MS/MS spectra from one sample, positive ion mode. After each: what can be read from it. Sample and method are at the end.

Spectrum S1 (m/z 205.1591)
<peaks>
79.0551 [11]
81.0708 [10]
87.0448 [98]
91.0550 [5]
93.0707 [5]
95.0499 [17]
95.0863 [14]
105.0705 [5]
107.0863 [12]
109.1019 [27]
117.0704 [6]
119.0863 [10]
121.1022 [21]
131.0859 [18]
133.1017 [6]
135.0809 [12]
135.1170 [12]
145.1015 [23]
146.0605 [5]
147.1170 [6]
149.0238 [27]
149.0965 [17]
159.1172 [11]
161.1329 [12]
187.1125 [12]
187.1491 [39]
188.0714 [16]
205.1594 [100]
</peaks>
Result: The ion is C14H21O+. (p = 0.99). Retention 1148 s.
Peaks: 79.0551: C6H7+; 81.0708: C6H9+; 91.0550: C7H7+; 93.0707: C7H9+; 95.0499: C6H7O+; 95.0863: C7H11+; 105.0705: C8H9+; 107.0863: C8H11+; 109.1019: C8H13+; 117.0704: C9H9+; 119.0863: C9H11+; 121.1022: C9H13+; 131.0859: C10H11+; 133.1017: C10H13+; 135.0809: C9H11O+; 135.1170: C10H15+; 145.1015: C11H13+; 147.1170: C11H15+; 149.0965: C10H13O+; 159.1172: C12H15+; 161.1329: C12H17+; 187.1491: C14H19+; 205.1594: C14H21O+ (precursor)

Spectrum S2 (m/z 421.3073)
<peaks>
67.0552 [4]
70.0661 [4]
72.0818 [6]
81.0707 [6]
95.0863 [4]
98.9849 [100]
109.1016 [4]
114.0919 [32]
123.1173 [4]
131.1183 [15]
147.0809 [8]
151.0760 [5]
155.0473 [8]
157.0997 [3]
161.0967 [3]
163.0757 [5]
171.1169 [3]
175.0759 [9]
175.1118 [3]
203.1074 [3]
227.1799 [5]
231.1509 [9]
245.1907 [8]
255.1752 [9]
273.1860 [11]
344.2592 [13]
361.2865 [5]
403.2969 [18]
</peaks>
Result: Best ion formula, uncertain: C24H41N2O4+. This scan alone may not settle the call. Much of the strong signal is not assigned to this ion. Retention 1147 s.

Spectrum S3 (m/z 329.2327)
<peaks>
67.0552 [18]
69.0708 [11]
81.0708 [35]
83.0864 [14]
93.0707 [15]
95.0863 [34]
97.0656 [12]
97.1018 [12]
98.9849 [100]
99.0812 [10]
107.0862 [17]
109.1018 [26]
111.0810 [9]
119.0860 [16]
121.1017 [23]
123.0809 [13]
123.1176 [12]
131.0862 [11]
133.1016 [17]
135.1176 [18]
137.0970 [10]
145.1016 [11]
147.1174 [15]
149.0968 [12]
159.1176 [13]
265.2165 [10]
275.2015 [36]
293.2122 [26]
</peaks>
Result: The ion is C18H33O5+. Another ion of the same compound would help confirm this. (p = 0.91). Retention 1141 s.
Peaks: 67.0552: C5H7+; 69.0708: C5H9+; 81.0708: C6H9+; 83.0864: C6H11+; 93.0707: C7H9+; 95.0863: C7H11+; 97.0656: C6H9O+; 97.1018: C7H13+; 99.0812: C6H11O+; 107.0862: C8H11+; 109.1018: C8H13+; 111.0810: C7H11O+; 119.0860: C9H11+; 121.1017: C9H13+; 123.0809: C8H11O+; 123.1176: C9H15+; 131.0862: C10H11+; 133.1016: C10H13+; 135.1176: C10H15+; 137.0970: C9H13O+; 145.1016: C11H13+; 147.1174: C11H15+; 149.0968: C10H13O+; 159.1176: C12H15+; 275.2015: C18H27O2+; 293.2122: C18H29O3+

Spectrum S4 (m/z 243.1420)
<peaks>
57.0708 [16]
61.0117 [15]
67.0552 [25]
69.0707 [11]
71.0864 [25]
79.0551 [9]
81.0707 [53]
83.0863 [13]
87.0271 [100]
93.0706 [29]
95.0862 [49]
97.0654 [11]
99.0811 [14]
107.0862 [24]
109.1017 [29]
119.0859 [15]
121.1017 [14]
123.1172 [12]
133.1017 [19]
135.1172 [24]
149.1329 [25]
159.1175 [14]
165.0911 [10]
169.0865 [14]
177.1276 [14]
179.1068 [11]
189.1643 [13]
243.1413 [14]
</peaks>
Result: Candidate ion formulas, none certain: C13H23O2S+, score 0.80. Assuming C13H23O2S+: main product ions: 179.1068 C11H15O2+, 177.1276 C12H17O+, 165.0911 C10H13O2+, 159.1175 C12H15+, 149.1329 C11H17+, 135.1172 C10H15+, 133.1017 C10H13+, 123.1172 C9H15+, 121.1017 C9H13+, 119.0859 C9H11+, 109.1017 C8H13+, 107.0862 C8H11+, 99.0811 C6H11O+, 97.0654 C6H9O+, 95.0862 C7H11+, 93.0706 C7H9+, 87.0271 C4H7S+, 83.0863 C6H11+, 81.0707 C6H9+, 79.0551 C6H7+, 71.0864 C5H11+, 69.0707 C5H9+, 67.0552 C5H7+, 61.0117 C2H5S+, 57.0708 C4H9+. Retention 1150 s.

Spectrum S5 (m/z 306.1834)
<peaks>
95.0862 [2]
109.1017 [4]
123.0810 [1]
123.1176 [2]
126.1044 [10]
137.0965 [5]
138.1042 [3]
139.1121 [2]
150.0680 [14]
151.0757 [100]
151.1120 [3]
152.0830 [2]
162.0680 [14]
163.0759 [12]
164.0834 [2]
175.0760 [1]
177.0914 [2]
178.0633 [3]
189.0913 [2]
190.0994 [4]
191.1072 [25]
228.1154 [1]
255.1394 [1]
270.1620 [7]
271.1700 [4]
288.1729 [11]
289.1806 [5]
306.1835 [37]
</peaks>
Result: Losses from the precursor: H2O to 288.1729. Candidate ion formulas, none certain: C14H29NO4P+, score 0.11. Retention 1138 s.

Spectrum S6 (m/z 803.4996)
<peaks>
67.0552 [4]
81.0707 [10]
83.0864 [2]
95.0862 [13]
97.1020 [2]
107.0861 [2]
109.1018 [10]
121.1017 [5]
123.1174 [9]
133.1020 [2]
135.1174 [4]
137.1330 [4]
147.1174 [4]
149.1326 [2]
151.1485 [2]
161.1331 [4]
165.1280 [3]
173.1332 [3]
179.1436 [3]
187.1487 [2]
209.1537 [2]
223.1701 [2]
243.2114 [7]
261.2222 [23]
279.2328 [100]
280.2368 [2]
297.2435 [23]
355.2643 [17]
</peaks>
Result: Small ions: 123.1174 C9H15+, 109.1018 C8H13+, 95.0862 C7H11+, 81.0707 C6H9+. Retention 1143 s.

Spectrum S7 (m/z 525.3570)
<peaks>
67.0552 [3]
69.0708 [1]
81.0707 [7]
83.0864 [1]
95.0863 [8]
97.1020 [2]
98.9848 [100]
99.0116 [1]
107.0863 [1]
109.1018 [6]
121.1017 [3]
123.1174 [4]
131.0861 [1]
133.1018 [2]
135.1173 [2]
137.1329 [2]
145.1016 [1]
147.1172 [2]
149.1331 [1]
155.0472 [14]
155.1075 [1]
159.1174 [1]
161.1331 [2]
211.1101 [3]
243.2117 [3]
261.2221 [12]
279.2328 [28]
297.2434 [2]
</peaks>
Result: Small ions: 109.1018 C8H13+, 95.0863 C7H11+, 81.0707 C6H9+. Candidate ion formulas, none certain: C26H54O8P+, score 0.11. Retention 1140 s.

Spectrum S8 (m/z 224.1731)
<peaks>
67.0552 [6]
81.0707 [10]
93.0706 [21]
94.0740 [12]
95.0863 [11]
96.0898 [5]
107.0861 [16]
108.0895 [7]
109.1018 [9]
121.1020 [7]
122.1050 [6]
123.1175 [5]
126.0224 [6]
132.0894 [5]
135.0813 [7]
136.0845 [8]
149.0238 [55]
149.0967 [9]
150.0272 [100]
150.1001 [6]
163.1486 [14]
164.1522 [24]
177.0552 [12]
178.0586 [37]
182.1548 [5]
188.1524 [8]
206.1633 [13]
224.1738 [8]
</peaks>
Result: The ion is C14H23O2+. What was isolated is the M+1 isotope of that ion. Retention 1146 s.

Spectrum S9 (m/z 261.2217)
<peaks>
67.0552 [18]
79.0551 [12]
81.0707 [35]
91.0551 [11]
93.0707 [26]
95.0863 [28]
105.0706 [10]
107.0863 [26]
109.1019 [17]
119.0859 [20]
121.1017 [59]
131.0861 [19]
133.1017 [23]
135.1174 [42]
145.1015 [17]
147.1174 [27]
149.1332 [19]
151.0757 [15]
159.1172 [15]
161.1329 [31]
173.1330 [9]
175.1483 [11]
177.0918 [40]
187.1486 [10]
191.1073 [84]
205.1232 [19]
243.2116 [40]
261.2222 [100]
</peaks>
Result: The ion is C18H29O+. (p = 1.00). Retention 1142 s.
Peaks: 67.0552: C5H7+; 79.0551: C6H7+; 81.0707: C6H9+; 91.0551: C7H7+; 93.0707: C7H9+; 95.0863: C7H11+; 105.0706: C8H9+; 107.0863: C8H11+; 109.1019: C8H13+; 119.0859: C9H11+; 121.1017: C9H13+; 131.0861: C10H11+; 133.1017: C10H13+; 135.1174: C10H15+; 145.1015: C11H13+; 147.1174: C11H15+; 149.1332: C11H17+; 159.1172: C12H15+; 161.1329: C12H17+; 173.1330: C13H17+; 175.1483: C13H19+; 187.1486: C14H19+; 243.2116: C18H27+; 261.2222: C18H29O+ (precursor)

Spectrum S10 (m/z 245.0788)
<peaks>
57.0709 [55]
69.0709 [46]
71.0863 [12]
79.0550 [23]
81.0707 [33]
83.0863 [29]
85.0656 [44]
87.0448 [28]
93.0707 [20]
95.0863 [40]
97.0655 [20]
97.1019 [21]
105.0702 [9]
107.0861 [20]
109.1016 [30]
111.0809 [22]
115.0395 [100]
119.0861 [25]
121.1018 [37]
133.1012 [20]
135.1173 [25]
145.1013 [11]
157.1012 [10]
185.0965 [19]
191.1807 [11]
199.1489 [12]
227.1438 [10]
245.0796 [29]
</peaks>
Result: Best ion formula, uncertain: C12H14NaO4+. (p = 0.56). Retention 1145 s.
Peaks: 57.0709: C4H9+; 69.0709: C5H9+; 71.0863: C5H11+; 79.0550: C6H7+; 81.0707: C6H9+; 83.0863: C6H11+; 85.0656: C5H9O+; 87.0448: C4H7O2+; 93.0707: C7H9+; 95.0863: C7H11+; 97.0655: C6H9O+; 105.0702: C8H9+; 107.0861: C8H11+; 109.1016: C8H13+; 111.0809: C7H11O+; 115.0395: C5H7O3+; 119.0861: C9H11+; 121.1018: C9H13+; 133.1012: C10H13+; 245.0796: C12H14NaO4+ (precursor)

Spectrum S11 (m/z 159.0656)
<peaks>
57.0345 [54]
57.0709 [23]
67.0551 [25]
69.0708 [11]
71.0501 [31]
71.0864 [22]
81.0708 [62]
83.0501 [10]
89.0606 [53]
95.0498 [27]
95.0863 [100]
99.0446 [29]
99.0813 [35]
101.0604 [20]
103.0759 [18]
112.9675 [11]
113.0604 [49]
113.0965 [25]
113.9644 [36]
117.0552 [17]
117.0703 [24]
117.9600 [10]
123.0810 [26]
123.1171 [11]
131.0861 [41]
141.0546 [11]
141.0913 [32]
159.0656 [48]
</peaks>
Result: Likely formula C7H10O4 ([M+H]+, ion C7H11O4+). (p = 0.82). Retention 1139 s.
Peaks: 57.0345: C3H5O+; 57.0709: C4H9+; 67.0551: C5H7+; 69.0708: C5H9+; 71.0501: C4H7O+; 71.0864: C5H11+; 81.0708: C6H9+; 83.0501: C5H7O+; 89.0606: C4H9O2+; 95.0498: C6H7O+; 99.0446: C5H7O2+; 101.0604: C5H9O2+; 103.0759: C5H11O2+; 113.0604: C6H9O2+; 117.0552: C5H9O3+; 141.0546: C7H9O3+; 159.0656: C7H11O4+ (precursor)

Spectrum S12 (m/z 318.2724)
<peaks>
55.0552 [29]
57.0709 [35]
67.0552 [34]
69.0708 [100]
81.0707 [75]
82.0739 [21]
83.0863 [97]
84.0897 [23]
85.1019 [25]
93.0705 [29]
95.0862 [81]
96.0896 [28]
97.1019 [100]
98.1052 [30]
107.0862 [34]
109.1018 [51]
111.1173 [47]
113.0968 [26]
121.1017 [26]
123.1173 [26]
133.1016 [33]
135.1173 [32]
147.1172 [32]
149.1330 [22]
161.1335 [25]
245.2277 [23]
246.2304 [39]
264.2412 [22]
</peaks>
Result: Losses from the precursor: 3 H2O to 264.2412. Small ions: 113.0968 C7H13O+, 111.1173 C8H15+, 109.1018 C8H13+, 107.0862 C8H11+, 97.1019 C7H13+, 95.0862 C7H11+, 93.0705 C7H9+, 85.1019 C6H13+, 83.0863 C6H11+, 81.0707 C6H9+, 69.0708 C5H9+, 67.0552 C5H7+. Retention 1145 s.

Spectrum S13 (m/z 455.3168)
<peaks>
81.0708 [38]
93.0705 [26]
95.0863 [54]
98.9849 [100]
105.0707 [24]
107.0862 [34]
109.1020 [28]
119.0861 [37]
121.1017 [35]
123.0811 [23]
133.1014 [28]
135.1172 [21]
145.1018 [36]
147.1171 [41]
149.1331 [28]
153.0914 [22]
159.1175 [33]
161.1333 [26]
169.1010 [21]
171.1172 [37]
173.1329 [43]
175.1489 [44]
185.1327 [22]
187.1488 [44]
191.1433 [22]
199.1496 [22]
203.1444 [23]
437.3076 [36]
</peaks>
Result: The ion is C29H43O4+. Another ion of the same compound would help confirm this. (p = 0.95). Retention 1152 s.
Peaks: 81.0708: C6H9+; 93.0705: C7H9+; 95.0863: C7H11+; 105.0707: C8H9+; 107.0862: C8H11+; 109.1020: C8H13+; 119.0861: C9H11+; 121.1017: C9H13+; 123.0811: C8H11O+; 133.1014: C10H13+; 135.1172: C10H15+; 145.1018: C11H13+; 147.1171: C11H15+; 149.1331: C11H17+; 153.0914: C9H13O2+; 159.1175: C12H15+; 161.1333: C12H17+; 171.1172: C13H15+; 173.1329: C13H17+; 175.1489: C13H19+; 185.1327: C14H17+; 187.1488: C14H19+; 191.1433: C13H19O+; 199.1496: C15H19+; 203.1444: C14H19O+; 437.3076: C29H41O3+

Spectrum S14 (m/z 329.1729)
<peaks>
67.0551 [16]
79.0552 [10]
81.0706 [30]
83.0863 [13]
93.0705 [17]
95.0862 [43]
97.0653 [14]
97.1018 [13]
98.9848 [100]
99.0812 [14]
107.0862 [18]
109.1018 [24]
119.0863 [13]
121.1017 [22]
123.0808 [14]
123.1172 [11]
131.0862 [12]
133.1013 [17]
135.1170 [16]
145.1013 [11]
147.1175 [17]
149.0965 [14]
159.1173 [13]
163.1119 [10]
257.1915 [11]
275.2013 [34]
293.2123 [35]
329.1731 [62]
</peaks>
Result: Best ion formula, uncertain: C18H26NaO4+. (p = 0.59). Retention 1141 s.
Peaks: 67.0551: C5H7+; 79.0552: C6H7+; 81.0706: C6H9+; 83.0863: C6H11+; 93.0705: C7H9+; 95.0862: C7H11+; 97.0653: C6H9O+; 97.1018: C7H13+; 99.0812: C6H11O+; 107.0862: C8H11+; 109.1018: C8H13+; 119.0863: C9H11+; 121.1017: C9H13+; 123.0808: C8H11O+; 123.1172: C9H15+; 131.0862: C10H11+; 133.1013: C10H13+; 135.1170: C10H15+; 145.1013: C11H13+; 147.1175: C11H15+; 149.0965: C10H13O+; 159.1173: C12H15+; 163.1119: C11H15O+; 329.1731: C18H26NaO4+ (precursor)

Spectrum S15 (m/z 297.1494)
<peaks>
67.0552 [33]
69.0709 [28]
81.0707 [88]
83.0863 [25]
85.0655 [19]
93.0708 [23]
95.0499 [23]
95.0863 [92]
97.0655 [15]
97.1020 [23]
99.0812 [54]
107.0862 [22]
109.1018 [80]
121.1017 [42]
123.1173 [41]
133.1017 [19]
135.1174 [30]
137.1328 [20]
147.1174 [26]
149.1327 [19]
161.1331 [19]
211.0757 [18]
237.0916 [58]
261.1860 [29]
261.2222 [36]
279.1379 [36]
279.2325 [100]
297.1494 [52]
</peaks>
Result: The ion is C19H21O3+. (p = 0.99). Retention 1151 s.
Peaks: 67.0552: C5H7+; 69.0709: C5H9+; 81.0707: C6H9+; 83.0863: C6H11+; 85.0655: C5H9O+; 93.0708: C7H9+; 95.0499: C6H7O+; 95.0863: C7H11+; 97.0655: C6H9O+; 97.1020: C7H13+; 99.0812: C6H11O+; 107.0862: C8H11+; 109.1018: C8H13+; 121.1017: C9H13+; 123.1173: C9H15+; 133.1017: C10H13+; 135.1174: C10H15+; 147.1174: C11H15+; 149.1327: C11H17+; 161.1331: C12H17+; 211.0757: C14H11O2+; 237.0916: C16H13O2+; 297.1494: C19H21O3+ (precursor)

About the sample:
Species: Mus musculus
MS platform: Q-Exactive
Study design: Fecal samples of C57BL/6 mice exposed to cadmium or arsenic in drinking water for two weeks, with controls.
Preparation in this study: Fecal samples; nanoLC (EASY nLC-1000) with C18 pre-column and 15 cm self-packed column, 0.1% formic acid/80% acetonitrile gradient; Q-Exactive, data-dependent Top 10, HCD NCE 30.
This injection: strain: C57BL/6; medium: drinking water; method: nanoLC Q-Exactive positive DDA; time: 2 weeks exposure; material: feces
Dataset: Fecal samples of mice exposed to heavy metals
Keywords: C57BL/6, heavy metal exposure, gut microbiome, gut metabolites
